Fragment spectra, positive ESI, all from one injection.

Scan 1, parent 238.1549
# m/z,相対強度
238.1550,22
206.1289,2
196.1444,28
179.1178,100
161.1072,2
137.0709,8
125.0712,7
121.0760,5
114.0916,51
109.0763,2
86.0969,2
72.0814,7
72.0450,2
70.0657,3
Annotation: Ion C12H20N3O2+, likely [M+H]+ of C12H19N3O2; structure open. Estimated probability 0.89. Elutes at 7.1 min.
Peak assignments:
  72.0814 = C4H10N+ (loss of C8H10N2O2)
  114.0916 = C6H12NO+ (loss of C6H8N2O)
  121.0760 = C7H9N2+ (loss of C5H11NO2)
  125.0712 = C6H9N2O+ (loss of C6H11NO)
  137.0709 = C7H9N2O+ (loss of C5H11NO)
  179.1178 = C10H15N2O+ (loss of C2H5NO)
  196.1444 = C10H18N3O+ (loss of C2H2O)
  238.1550 = C12H20N3O2+ (precursor)

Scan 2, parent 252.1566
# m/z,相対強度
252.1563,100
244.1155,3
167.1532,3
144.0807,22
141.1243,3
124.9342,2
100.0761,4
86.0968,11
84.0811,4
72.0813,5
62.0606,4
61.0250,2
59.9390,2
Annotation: The ion is C12H23NNaO3+. Another ion of the same compound would help confirm this. Elutes at 7.1 min.

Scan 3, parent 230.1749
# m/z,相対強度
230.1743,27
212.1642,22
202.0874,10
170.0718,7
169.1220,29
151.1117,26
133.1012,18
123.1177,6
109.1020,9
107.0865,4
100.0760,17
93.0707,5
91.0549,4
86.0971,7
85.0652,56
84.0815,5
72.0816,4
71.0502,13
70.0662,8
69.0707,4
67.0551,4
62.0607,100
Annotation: Ion C12H24NO3+, likely [M+H]+ of C12H23NO3; structure open. Estimated probability 0.84. Elutes at 7.1 min.
Peak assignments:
  62.0607 = C2H8NO+ (loss of C10H16O2)
  67.0551 = C5H7+ (loss of C7H17NO3)
  69.0707 = C5H9+ (loss of C7H15NO3)
  70.0662 = C4H8N+ (loss of C8H16O3)
  71.0502 = C4H7O+ (loss of C8H17NO2)
  84.0815 = C5H10N+ (loss of C7H14O3)
  85.0652 = C5H9O+ (loss of C7H15NO2)
  86.0971 = C5H12N+ (loss of C7H12O3)
  93.0707 = C7H9+ (loss of C5H15NO3)
  100.0760 = C5H10NO+ (loss of C7H14O2)
  109.1020 = C8H13+ (loss of C4H11NO3)
  123.1177 = C9H15+ (loss of C3H9NO3)
  133.1012 = C10H13+ (loss of C2H11NO3)
  151.1117 = C10H15O+ (loss of C2H9NO2)
  169.1220 = C10H17O2+ (loss of C2H7NO)
  212.1642 = C12H22NO2+ (loss of H2O)
  230.1743 = C12H24NO3+ (precursor)

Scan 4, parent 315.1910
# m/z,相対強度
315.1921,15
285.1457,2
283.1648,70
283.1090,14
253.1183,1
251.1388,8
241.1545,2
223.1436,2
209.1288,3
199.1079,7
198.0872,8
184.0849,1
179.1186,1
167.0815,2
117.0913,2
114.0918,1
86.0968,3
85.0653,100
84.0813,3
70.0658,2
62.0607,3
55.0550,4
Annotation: Neutral losses: CH4O to 283.1648. Low-mass fragments fit 85.0653 C5H9O+. Elutes at 7.1 min.

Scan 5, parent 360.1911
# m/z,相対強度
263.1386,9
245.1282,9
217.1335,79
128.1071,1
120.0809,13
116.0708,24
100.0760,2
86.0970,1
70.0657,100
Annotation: [M+H]+ of C19H25N3O4; a weak lead is Pro-Phe-Pro, O=C(NC(Cc1ccccc1)C(=O)N1CCCC1C(=O)O)C1CCCN1 or something close to it. Likely class: Polypeptides. Estimated probability 0.54. Elutes at 7.1 min.
Ranked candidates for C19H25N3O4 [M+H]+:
  Pro-Phe-Pro, O=C(NC(Cc1ccccc1)C(=O)N1CCCC1C(=O)O)C1CCCN1 (0.54)
  Phe-Pro-Pro, NC(Cc1ccccc1)C(=O)N1CCCC1C(=O)N1CCCC1C(=O)O (0.05)
  something else (0.41)
Peak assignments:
  70.0657 = C4H8N+
  116.0708 = C5H10NO2+
  120.0809 = C8H10N+
  217.1335 = C13H17N2O+ (loss of C6H9NO3)

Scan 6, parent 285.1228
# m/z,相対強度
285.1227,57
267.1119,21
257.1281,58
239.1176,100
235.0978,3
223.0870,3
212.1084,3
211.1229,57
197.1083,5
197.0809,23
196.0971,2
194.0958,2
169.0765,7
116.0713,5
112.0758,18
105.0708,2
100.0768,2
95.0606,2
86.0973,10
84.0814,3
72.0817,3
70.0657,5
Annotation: Ion C16H17N2O3+, likely [M+H]+ of C16H16N2O3; structure open. Estimated probability 0.78. Elutes at 7.1 min.
Ranked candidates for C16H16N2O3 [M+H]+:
  Cc1ccc(CCC(=O)Nc2ccc(C(=O)O)nc2)cc1 (0.29)
  something else (0.71)
Peak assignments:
  70.0657 = C4H8N+
  112.0758 = C6H10NO+ (loss of C10H7NO2)
  116.0713 = C5H10NO2+ (loss of C11H7NO)
  169.0765 = C11H9N2+ (loss of C5H8O3)
  197.1083 = C13H13N2+ (loss of C3H4O3)
  211.1229 = C14H15N2+ (loss of C2H2O3)
  239.1176 = C15H15N2O+ (loss of CH2O2)
  285.1227 = C16H17N2O3+ (precursor)

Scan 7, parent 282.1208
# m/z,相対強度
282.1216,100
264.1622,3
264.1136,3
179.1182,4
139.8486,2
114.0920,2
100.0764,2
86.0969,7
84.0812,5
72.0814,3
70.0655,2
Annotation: Low-mass fragments fit 114.0920 C6H12NO+, 100.0764 C5H10NO+, 86.0969 C5H12N+, 84.0812 C5H10N+, 72.0814 C4H10N+, 70.0655 C4H8N+. Possible markers: 86.0969 (leucine or isoleucine immonium), 84.0812 (lysine or pipecolate immonium), 70.0655 (proline immonium). Formula candidates: C14H17N3NaO2+ (score 0.11, explains 74%). Elutes at 7.1 min.

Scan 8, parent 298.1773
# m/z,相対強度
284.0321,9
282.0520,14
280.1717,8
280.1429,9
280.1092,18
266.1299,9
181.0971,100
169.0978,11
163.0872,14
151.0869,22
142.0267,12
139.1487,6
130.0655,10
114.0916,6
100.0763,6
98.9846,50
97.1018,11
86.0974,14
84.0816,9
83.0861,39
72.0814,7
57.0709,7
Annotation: Low-mass fragments fit 169.0978 C8H13N2O2+, 151.0869 C8H11N2O+, 139.1487 C10H19+, 130.0655 C9H8N+, 114.0916 C6H12NO+, 100.0763 C5H10NO+, 97.1018 C7H13+, 83.0861 C6H11+, 72.0814 C4H10N+. Elutes at 7.1 min.

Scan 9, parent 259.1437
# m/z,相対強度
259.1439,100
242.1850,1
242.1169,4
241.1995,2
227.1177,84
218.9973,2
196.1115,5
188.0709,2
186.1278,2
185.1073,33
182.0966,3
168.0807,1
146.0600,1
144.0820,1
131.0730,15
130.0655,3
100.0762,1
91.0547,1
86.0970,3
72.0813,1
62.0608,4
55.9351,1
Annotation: Ion C15H19N2O2+, likely [M+H]+ of C15H18N2O2; structure open. Estimated probability 0.79. Elutes at 7.2 min.
Peak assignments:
  62.0608 = C2H8NO+ (loss of C13H11NO)
  131.0730 = C9H9N+•
  185.1073 = C12H13N2+ (loss of C3H6O2)
  227.1177 = C14H15N2O+ (loss of CH4O)
  259.1439 = C15H19N2O2+ (precursor)

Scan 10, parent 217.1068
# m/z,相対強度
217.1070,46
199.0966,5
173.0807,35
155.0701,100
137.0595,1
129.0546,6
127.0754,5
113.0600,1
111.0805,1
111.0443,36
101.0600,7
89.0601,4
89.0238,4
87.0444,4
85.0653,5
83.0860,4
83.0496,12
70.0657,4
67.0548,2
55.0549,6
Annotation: Tentatively Lactone G (AA-DEG), O=C1CCCCC(=O)OCCOCCO1 (C10H16O5, [M+H]+). Estimated probability 0.62. Elutes at 7.2 min.
Ranked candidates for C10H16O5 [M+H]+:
  Lactone G (AA-DEG), O=C1CCCCC(=O)OCCOCCO1 (0.62)
  something else (0.38)
Peak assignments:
  55.0549 = C4H7+ (loss of C6H10O5)
  83.0496 = C5H7O+ (loss of C5H10O4)
  83.0860 = C6H11+ (loss of C4H6O5)
  85.0653 = C5H9O+ (loss of C5H8O4)
  101.0600 = C5H9O2+ (loss of C5H8O3)
  111.0443 = C6H7O2+ (loss of C4H10O3)
  127.0754 = C7H11O2+ (loss of C3H6O3)
  129.0546 = C6H9O3+ (loss of C4H8O2)
  155.0701 = C8H11O3+ (loss of C2H6O2)
  173.0807 = C8H13O4+ (loss of C2H4O)
  199.0966 = C10H15O4+ (loss of H2O)
  217.1070 = C10H17O5+ (precursor)

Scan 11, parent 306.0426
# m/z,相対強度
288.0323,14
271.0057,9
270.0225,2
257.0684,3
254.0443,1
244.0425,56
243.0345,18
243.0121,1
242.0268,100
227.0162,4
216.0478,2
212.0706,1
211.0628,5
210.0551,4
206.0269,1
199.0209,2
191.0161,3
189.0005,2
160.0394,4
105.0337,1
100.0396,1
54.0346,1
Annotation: Ion C14H12NO5S+, likely [M+H]+ of C14H11NO5S; structure open. Estimated probability 0.88. Elutes at 7.2 min.
Peak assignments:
  160.0394 = C9H6NO2+ (loss of C5H6O3S)
  227.0162 = C13H7O2S+ (loss of CH5NO3)
  242.0268 = C13H8NO2S+ (loss of CH2O2 + H2O)
  244.0425 = C13H10NO2S+ (loss of CH2O3)

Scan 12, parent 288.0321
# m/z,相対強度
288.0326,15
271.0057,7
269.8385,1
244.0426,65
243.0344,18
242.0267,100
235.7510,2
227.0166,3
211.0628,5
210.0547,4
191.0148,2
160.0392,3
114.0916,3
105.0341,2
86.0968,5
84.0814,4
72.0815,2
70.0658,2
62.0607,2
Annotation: Ion C14H10NO4S+, likely [M+H]+ of C14H9NO4S; structure open. Elutes at 7.2 min.

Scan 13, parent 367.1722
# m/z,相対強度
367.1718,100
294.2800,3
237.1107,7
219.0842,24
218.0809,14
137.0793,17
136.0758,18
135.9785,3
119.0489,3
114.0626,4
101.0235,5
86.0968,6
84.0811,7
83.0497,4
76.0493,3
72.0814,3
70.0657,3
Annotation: Low-mass fragments fit 136.0758 C8H10NO+, 101.0235 C4H5O3+, 86.0968 C5H12N+, 84.0811 C5H10N+, 83.0497 C5H7O+, 72.0814 C4H10N+, 70.0657 C4H8N+. Possible markers: 136.0758 (tyrosine immonium), 86.0968 (leucine or isoleucine immonium), 84.0811 (lysine or pipecolate immonium). Elutes at 7.3 min.

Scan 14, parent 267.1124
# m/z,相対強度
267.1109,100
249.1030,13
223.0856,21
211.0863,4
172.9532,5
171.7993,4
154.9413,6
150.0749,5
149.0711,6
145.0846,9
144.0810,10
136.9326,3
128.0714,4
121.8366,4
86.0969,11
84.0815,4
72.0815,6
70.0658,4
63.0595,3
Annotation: Neutral losses: H2O to 249.1030. Low-mass fragments fit 144.0810 C10H10N+, 128.0714 C6H10NO2+, 86.0969 C5H12N+, 84.0815 C5H10N+, 72.0815 C4H10N+, 70.0658 C4H8N+. Possible markers: 86.0969 (leucine or isoleucine immonium), 84.0815 (lysine or pipecolate immonium), 70.0658 (proline immonium). Elutes at 7.3 min.

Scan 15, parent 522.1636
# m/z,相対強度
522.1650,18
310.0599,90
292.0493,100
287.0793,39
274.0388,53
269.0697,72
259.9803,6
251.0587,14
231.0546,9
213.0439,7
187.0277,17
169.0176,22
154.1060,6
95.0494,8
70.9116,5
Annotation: Low-mass fragments fit 95.0494 C6H7O+. Formula candidates: C21H32NO12S+ (score 0.26, explains 93%). Elutes at 7.3 min.

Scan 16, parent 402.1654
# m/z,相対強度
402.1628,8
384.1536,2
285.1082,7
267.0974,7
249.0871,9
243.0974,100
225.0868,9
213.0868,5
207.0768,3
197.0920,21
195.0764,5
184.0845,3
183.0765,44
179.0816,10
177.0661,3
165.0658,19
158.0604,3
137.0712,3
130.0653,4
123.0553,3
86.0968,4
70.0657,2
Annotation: Ion C20H24N3O6+, likely [M+H]+ of C20H23N3O6; structure open. Estimated probability 0.77. Elutes at 7.3 min.
Peak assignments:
  86.0968 = C5H12N+
  165.0658 = C8H9N2O2+
  179.0816 = C9H11N2O2+
  183.0765 = C8H11N2O3+
  195.0764 = C9H11N2O3+
  197.0920 = C9H13N2O3+
  213.0868 = C9H13N2O4+ (loss of C11H11NO2)
  225.0868 = C10H13N2O4+ (loss of C10H11NO2)
  243.0974 = C10H15N2O5+ (loss of C10H9NO)
  249.0871 = C12H13N2O4+ (loss of C8H11NO2)
  267.0974 = C12H15N2O5+ (loss of C8H9NO)
  285.1082 = C12H17N2O6+ (loss of C8H7N)
  402.1628 = C20H24N3O6+ (precursor)

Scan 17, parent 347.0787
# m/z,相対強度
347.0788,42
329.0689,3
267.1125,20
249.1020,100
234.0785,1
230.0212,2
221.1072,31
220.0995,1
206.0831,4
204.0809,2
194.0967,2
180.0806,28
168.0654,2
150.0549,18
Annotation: Neutral losses: HPO3 to 267.1125, H3PO4 to 249.1020. Low-mass fragments fit 150.0549 C8H8NO2+. Elutes at 7.3 min.

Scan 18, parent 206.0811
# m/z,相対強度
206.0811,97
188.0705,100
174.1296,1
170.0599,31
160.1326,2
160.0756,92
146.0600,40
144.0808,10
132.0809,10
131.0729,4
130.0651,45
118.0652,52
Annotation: Likely Indolelactic acid, O=C(O)C(O)Cc1c[nH]c2ccccc12 or a close isomer (C11H11NO3, [M+H]+). Likely class: Indoles and derivatives. Estimated probability 0.77. Elutes at 7.3 min.
Ranked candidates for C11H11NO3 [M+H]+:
  Indolelactic acid, O=C(O)C(O)Cc1c[nH]c2ccccc12 (0.45)
  something else (0.55)
Peak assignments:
  118.0652 = C8H8N+ (loss of C3H4O3)
  130.0651 = C9H8N+ (loss of C2H4O3)
  132.0809 = C9H10N+ (loss of C2H2O3)
  144.0808 = C10H10N+ (loss of CH2O3)
  146.0600 = C9H8NO+ (loss of C2H4O2)
  160.0756 = C10H10NO+ (loss of CH2O2)
  170.0599 = C11H8NO+ (loss of 2 H2O)
  188.0705 = C11H10NO2+ (loss of H2O)
  206.0811 = C11H12NO3+ (precursor)

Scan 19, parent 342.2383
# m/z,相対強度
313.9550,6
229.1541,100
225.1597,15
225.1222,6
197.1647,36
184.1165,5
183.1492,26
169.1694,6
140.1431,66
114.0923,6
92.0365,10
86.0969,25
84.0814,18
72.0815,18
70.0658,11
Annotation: Ion C17H32N3O4+, likely [M+H]+ of C17H31N3O4; structure open. Likely class: Carboxylic acids and derivatives. Estimated probability 0.84. Elutes at 7.3 min.
Peak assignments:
  70.0658 = C4H8N+
  72.0815 = C4H10N+
  84.0814 = C5H10N+
  86.0969 = C5H12N+
  92.0365 = C5H4N2+•
  114.0923 = C6H12NO+
  140.1431 = C9H18N+
  183.1492 = C10H19N2O+ (loss of C7H13NO3)
  197.1647 = C11H21N2O+ (loss of C6H11NO3)
  225.1597 = C12H21N2O2+ (loss of C5H11NO2)

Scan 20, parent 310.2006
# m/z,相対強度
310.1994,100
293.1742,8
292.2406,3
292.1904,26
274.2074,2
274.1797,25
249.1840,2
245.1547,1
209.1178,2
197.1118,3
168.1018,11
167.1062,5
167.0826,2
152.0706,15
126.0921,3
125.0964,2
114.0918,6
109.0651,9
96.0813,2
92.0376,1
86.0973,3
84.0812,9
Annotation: Neutral losses: NH3 to 293.1742, H2O to 292.1904, 2 H2O to 274.1797. Low-mass fragments fit 152.0706 C8H10NO2+, 126.0921 C7H12NO+, 125.0964 C8H13O+, 114.0918 C6H12NO+, 109.0651 C7H9O+, 96.0813 C6H10N+, 84.0812 C5H10N+. Possible markers: 84.0812 (lysine or pipecolate immonium). Elutes at 7.3 min.

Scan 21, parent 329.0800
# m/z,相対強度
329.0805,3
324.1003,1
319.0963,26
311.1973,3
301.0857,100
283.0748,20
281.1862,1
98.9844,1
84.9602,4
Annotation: Best ion formula, uncertain: C21H13O4+. Elutes at 7.3 min.

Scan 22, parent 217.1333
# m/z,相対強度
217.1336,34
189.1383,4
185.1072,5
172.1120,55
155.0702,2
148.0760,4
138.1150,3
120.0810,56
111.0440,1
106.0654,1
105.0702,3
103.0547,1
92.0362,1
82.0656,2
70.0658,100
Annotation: Ion C13H17N2O+, likely [M+H]+ of C13H16N2O; structure open. Estimated probability 0.76. Elutes at 7.4 min.
Peak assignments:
  70.0658 = C4H8N+ (loss of C9H9NO)
  120.0810 = C8H10N+ (loss of C5H7NO)
  148.0760 = C9H10NO+ (loss of C4H7N)
  172.1120 = C12H14N+ (loss of CH3NO)
  185.1072 = C12H13N2+ (loss of CH4O)
  189.1383 = C12H17N2+ (loss of CO)
  217.1336 = C13H17N2O+ (precursor)

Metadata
Sample origin: Caenorhabditis elegans
MS platform: Q Exactive HF
Method: MS2 acquisition: top5
Material: spent medium (exo-metabolome)
Genotype: wild type (N2)
Study: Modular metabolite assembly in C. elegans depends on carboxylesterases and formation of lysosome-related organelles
Tags: metabolomics, C. elegans, carboxylesterase, biosynthesis, Lysosome related organelles, Gut granules
Accession: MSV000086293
